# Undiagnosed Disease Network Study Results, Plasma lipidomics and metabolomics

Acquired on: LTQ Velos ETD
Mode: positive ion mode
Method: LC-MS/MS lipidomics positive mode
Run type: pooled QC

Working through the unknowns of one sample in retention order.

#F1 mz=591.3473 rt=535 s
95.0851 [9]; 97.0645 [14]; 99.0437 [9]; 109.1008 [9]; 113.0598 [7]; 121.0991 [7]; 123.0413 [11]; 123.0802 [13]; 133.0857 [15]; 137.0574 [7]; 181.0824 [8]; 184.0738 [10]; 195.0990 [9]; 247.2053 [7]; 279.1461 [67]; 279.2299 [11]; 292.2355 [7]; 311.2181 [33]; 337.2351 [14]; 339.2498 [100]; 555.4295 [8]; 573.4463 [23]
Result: By mass alone: 133.0857 C6H13O3+, 123.0802 C8H11O+, 113.0598 C6H9O2+, 109.1008 C8H13+, 99.0437 C5H7O2+, 97.0645 C6H9O+, 95.0851 C7H11+. No formula scored well. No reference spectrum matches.

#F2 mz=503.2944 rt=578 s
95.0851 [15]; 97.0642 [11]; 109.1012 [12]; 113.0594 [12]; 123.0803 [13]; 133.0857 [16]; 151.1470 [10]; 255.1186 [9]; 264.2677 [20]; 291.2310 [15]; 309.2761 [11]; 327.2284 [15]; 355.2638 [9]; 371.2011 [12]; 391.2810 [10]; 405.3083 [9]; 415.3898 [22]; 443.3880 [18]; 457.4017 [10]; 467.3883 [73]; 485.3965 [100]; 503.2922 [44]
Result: By mass alone: 133.0857 C6H13O3+, 123.0803 C8H11O+, 113.0594 C6H9O2+, 109.1012 C8H13+, 95.0851 C7H11+. No formula scored well. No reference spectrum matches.

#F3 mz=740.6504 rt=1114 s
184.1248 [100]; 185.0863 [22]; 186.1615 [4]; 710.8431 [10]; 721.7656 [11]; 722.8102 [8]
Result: Tentative formulas, best first: C48H86NO4+, score 0.10. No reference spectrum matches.

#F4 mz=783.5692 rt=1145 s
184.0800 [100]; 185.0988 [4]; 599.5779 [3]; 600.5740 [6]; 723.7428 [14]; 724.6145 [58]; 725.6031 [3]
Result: Best ion formula, uncertain: C44H81NO8P+. What was isolated is the M+1 isotope of that ion.
